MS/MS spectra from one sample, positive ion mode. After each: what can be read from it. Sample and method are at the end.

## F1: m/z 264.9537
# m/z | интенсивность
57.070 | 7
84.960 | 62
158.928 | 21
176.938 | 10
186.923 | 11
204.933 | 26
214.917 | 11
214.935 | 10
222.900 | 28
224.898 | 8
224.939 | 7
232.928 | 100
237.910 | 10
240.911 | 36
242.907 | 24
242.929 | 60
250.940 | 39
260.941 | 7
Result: Reads as inorganic or metal-containing ion. Elutes at 0.3 min.

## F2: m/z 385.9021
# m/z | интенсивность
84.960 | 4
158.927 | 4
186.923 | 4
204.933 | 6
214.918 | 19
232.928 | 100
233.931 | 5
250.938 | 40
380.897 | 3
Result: Reads as inorganic or metal-containing ion. Elutes at 0.3 min.

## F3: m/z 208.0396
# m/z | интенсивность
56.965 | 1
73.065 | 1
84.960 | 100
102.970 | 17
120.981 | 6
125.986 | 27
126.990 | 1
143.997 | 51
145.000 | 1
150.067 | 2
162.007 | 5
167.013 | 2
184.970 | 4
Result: Reads as calcium adduct ion (CaC7H10N3O2+). Elutes at 0.3 min.

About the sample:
MS platform: Q Exactive
Study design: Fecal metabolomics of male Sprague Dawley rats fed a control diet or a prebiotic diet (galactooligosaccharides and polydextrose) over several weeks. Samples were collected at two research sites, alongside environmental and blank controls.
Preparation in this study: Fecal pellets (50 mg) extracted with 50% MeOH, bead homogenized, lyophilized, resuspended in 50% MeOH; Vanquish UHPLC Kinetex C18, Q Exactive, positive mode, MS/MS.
This injection: material: water; run type: medium control
Dataset: ONR RatStudy
